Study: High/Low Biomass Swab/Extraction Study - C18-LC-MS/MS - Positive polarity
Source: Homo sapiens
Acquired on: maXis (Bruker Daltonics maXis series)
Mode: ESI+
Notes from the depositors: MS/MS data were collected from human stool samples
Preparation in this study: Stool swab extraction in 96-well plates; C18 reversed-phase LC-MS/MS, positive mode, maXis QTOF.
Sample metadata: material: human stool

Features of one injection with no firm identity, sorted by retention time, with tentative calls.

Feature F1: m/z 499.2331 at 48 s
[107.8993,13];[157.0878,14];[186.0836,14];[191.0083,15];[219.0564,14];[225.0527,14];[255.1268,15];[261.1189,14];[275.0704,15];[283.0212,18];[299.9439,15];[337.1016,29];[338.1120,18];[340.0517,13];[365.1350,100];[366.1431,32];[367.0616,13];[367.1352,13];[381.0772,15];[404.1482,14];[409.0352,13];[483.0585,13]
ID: The ion is C26H36NaO8+. This ion alone may not settle the call. Much of the strong signal is not assigned to this ion.

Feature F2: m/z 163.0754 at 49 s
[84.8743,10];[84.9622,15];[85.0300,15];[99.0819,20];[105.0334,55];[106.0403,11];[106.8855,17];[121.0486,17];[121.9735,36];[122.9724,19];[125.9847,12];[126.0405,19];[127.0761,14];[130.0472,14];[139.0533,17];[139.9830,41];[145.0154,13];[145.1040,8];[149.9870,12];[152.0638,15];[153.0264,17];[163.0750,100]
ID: Ion formula probably C10H11O2+. May be an in-source fragment.

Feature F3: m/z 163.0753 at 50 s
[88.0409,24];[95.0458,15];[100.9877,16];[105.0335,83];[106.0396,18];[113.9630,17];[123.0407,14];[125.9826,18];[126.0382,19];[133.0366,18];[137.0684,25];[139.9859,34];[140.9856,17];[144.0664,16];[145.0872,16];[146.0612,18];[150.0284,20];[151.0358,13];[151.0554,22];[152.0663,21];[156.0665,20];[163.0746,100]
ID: Ion formula probably C10H11O2+. May be an in-source fragment. Much of the strong signal is not assigned to this ion.

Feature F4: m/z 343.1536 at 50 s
[105.0346,52] (C7H5O+);[106.0362,8];[133.0871,7];[137.0823,11] (C5H13O4+);[144.1070,9];[157.0806,11];[163.0761,100] (C10H11O2+);[164.0811,24];[164.1147,8];[183.0996,8];[185.0812,7] (C9H13O4+);[191.0576,10];[205.0426,8];[221.0441,7] (C11H9O5+);[229.0778,8];[235.0334,8];[245.0781,9];[245.2276,7];[246.9055,8];[261.0033,7];[263.1147,8];[267.0573,7]
ID: Likely Di(propylene glycol) dibenzoate, CC(COCC(C)OC(=O)c1ccccc1)OC(=O)c1ccccc1 or a close isomer (C20H22O5, [M+H]+). Likely class: Benzene and substituted derivatives. (p = 0.74).
Chance of each structure for C20H22O5 [M+H]+: Di(propylene glycol) dibenzoate, CC(COCC(C)OC(=O)c1ccccc1)OC(=O)c1ccccc1 (43%); 3-(3-benzoyloxypropoxy)propyl benzoate, O=C(OCCCOCCCOC(=O)c1ccccc1)c1ccccc1 (9%); 2-(2-benzoyloxypropoxy)propyl benzoate, CC(COC(=O)c1ccccc1)OCC(C)OC(=O)c1ccccc1 (8%); something else (40%)

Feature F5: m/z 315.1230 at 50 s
[105.0345,23] (C7H5O+);[143.1039,4];[149.0610,100] (C9H9O2+);[150.0631,20];[151.0656,5];[157.0829,27];[157.1013,6] (C12H13+);[182.9640,4];[191.0576,4];[193.0110,6];[194.0621,5];[195.0716,4];[217.0364,5];[242.1086,4];[245.0680,5];[247.0836,5];[255.0695,4];[293.0534,5];[299.1007,5];[305.1135,5];[313.1499,5];[313.2062,6]
ID: Tentatively Diethylene glycol dibenzoate, O=C(OCCOCCOC(=O)c1ccccc1)c1ccccc1 (C18H18O5, [M+H]+). (p = 0.54).
Chance of each structure for C18H18O5 [M+H]+: Diethylene glycol dibenzoate, O=C(OCCOCCOC(=O)c1ccccc1)c1ccccc1 (54%); something else (46%)

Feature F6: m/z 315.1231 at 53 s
[105.0353,19];[141.0859,7];[149.0597,100] (C9H9O2+);[150.0647,13];[150.0892,5];[157.0833,21];[157.1164,5];[177.0715,5] (C14H9+);[182.0749,5];[183.1021,13] (C10H15O3+);[203.0290,6];[212.9899,4];[215.0479,5];[227.0194,4];[227.0913,4] (C11H15O5+ (C7H4 lost));[228.0541,4];[228.9707,4];[247.0866,7];[256.0706,4];[294.1527,4];[295.6789,5]
ID: Tentatively Diethylene glycol dibenzoate, O=C(OCCOCCOC(=O)c1ccccc1)c1ccccc1 or a related isomer (C18H18O5, [M+H]+). (p = 0.60).
Chance of each structure for C18H18O5 [M+H]+: Diethylene glycol dibenzoate, O=C(OCCOCCOC(=O)c1ccccc1)c1ccccc1 (47%); something else (53%)

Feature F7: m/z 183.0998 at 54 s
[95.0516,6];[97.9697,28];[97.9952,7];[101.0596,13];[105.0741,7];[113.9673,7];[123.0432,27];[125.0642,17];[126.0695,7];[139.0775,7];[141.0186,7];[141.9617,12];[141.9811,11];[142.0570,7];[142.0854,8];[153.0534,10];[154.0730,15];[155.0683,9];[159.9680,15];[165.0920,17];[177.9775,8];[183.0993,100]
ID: Ion formula probably C8H16NaO3+.

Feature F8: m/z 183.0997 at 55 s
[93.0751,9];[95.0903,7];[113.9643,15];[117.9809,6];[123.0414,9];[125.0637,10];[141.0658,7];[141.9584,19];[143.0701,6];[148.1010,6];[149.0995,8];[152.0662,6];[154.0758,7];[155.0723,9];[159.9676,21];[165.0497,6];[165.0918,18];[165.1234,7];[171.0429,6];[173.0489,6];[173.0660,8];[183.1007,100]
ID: No formula scored well. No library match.

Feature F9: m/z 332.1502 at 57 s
[85.0281,8] (C4H5O2+);[105.0325,16] (C7H5O+);[115.9496,8];[124.0771,7] (C7H10NO+);[125.1001,12];[137.0217,7];[137.0585,7] (C8H9O2+);[143.1085,10];[145.0439,8];[149.0604,100] (C9H9O2+);[150.0590,17];[151.0625,8];[157.0810,9];[167.0720,11] (C9H11O3+);[171.0698,7];[191.0602,8];[244.0860,13];[253.0821,10];[267.0570,7];[294.0705,8];[301.1014,8];[313.1003,8]
ID: Ion formula probably C18H22NO5+. (p = 0.57)

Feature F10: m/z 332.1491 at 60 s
[105.0355,14];[118.9078,6];[137.0334,8];[137.0585,6] (C8H9O2+);[149.0612,100] (C9H9O2+);[150.0635,17];[151.0969,10] (C6H15O4+);[153.0447,6];[154.0784,8];[157.0815,7];[167.0785,7];[168.0797,6] (C12H10N+);[191.0561,6];[191.0878,9];[206.0687,7];[211.0329,6];[218.0509,7];[219.0032,6];[252.0270,6];[254.1050,6] (C12H16NO5+ (C6H6 lost));[288.1177,6];[303.1856,6]
ID: Ion formula probably C18H22NO5+. (p = 0.54)

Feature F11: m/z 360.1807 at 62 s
[105.0338,32] (C7H5O+);[109.0629,10];[120.0922,9];[157.0804,13];[160.9876,8];[163.0746,100] (C10H11O2+);[164.0806,28];[177.1163,8];[180.0948,8];[199.0604,13] (C9H11O5+);[205.0736,9];[208.9180,10];[211.0211,9];[217.0771,8];[224.0968,10];[259.1273,9];[283.0808,10];[287.0789,9];[305.0888,10];[338.6677,9];[343.1093,9];[343.1484,14]
ID: Ion formula probably C20H26NO5+. (p = 0.54)

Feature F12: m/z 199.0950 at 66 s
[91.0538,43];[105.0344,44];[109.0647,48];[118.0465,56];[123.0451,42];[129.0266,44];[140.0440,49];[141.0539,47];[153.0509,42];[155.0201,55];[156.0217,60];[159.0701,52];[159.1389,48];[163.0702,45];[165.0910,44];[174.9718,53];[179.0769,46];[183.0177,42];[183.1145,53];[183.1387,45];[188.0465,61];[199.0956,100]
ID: Ion formula probably C10H15O4+. This scan alone may not settle the call. Much of the strong signal is not assigned to this ion.

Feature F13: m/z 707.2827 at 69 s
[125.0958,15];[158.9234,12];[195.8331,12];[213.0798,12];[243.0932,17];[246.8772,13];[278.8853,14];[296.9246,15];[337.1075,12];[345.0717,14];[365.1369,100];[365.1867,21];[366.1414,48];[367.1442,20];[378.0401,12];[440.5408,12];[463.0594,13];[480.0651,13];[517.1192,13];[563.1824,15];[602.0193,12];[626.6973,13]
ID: Ion formula probably C40H44NaO10+. This ion alone may not settle the call.

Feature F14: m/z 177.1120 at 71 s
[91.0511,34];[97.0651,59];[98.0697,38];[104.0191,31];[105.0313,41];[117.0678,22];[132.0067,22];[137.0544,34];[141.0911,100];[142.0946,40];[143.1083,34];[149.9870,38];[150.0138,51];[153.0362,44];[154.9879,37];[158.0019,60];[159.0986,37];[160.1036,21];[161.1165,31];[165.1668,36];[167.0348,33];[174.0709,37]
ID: Ion formula probably C8H17O4+. Much of the strong signal is not assigned to this ion.

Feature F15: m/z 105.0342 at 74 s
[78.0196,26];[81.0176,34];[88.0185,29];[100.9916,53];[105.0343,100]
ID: Ion formula probably C7H5O+. This scan alone may not settle the call. Much of the strong signal is not assigned to this ion.

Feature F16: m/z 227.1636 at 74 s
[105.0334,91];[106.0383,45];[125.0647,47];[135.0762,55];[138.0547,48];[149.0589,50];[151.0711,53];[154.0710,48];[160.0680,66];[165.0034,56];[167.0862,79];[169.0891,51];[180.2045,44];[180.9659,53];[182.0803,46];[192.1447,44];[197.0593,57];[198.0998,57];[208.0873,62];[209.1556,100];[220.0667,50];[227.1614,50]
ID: Ion formula probably C13H23O3+. This scan alone may not settle the call. Much of the strong signal is not assigned to this ion.

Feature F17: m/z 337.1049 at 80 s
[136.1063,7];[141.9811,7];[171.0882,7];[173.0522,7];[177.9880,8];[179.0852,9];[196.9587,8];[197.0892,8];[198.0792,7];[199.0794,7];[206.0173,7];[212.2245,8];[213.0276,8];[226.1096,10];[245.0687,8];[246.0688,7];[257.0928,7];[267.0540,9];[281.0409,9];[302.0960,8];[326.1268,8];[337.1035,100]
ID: Ion formula probably C18H18NaO5+. This ion alone may not settle the call.

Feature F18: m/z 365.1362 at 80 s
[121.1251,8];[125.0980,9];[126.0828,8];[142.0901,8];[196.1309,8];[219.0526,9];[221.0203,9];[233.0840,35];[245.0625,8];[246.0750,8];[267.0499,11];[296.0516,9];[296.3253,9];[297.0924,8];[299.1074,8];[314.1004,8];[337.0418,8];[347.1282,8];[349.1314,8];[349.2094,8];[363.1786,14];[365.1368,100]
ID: Ion formula probably C20H22NaO5+. This ion alone may not settle the call.

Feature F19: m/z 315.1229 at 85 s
[105.0330,16] (C7H5O+);[114.8626,5];[142.0523,4];[149.0595,100] (C9H9O2+);[150.0630,9];[157.0833,54];[163.0758,4] (C10H11O2+);[167.0580,4];[167.0811,6];[181.0857,9] (C10H13O3+);[183.1005,16] (C10H15O3+);[227.0944,4];[255.9975,5];[258.1013,4];[282.0285,4];[292.0118,4];[306.1320,5]
ID: Tentatively Diethylene glycol dibenzoate, O=C(OCCOCCOC(=O)c1ccccc1)c1ccccc1 (C18H18O5, [M+H]+). (p = 0.50).
Chance of each structure for C18H18O5 [M+H]+: Diethylene glycol dibenzoate, O=C(OCCOCCOC(=O)c1ccccc1)c1ccccc1 (50%); something else (50%)

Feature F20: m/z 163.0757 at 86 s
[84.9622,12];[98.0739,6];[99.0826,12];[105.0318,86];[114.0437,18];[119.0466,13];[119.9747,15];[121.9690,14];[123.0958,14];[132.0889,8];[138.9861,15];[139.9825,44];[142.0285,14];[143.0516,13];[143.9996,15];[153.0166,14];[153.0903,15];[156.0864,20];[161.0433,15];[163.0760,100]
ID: Ion formula probably C10H11O2+. This scan alone may not settle the call. Much of the strong signal is not assigned to this ion.

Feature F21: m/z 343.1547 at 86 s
[105.0342,26] (C7H5O+);[143.1087,4];[145.0896,5];[149.0617,4];[155.1068,5] (C9H15O2+);[163.0765,100] (C10H11O2+);[164.0792,20];[167.0813,6];[177.0742,4];[182.9935,5];[183.0996,42];[184.1020,8];[193.0911,4];[207.0546,5];[219.0945,5];[227.0284,5];[239.0893,5] (C12H15O5+);[244.0986,5];[245.0781,5];[258.1013,6];[297.0342,4];[327.1959,4]
ID: Likely Di(propylene glycol) dibenzoate, CC(COCC(C)OC(=O)c1ccccc1)OC(=O)c1ccccc1 or a close isomer (C20H22O5, [M+H]+). Likely class: Benzene and substituted derivatives. (p = 0.74).
Chance of each structure for C20H22O5 [M+H]+: Di(propylene glycol) dibenzoate, CC(COCC(C)OC(=O)c1ccccc1)OC(=O)c1ccccc1 (43%); 2-(2-benzoyloxypropoxy)propyl benzoate, CC(COC(=O)c1ccccc1)OCC(C)OC(=O)c1ccccc1 (5%); 3-(3-benzoyloxypropoxy)propyl benzoate, O=C(OCCCOCCCOC(=O)c1ccccc1)c1ccccc1 (5%); something else (47%)

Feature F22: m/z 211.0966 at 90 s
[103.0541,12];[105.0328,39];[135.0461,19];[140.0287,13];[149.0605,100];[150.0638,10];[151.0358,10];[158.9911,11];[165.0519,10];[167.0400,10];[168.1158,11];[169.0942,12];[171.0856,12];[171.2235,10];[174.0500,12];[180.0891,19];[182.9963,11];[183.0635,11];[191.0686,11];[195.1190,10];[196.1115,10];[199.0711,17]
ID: Ion C11H15O4+, likely [M+H]+ of C11H14O4; structure open.
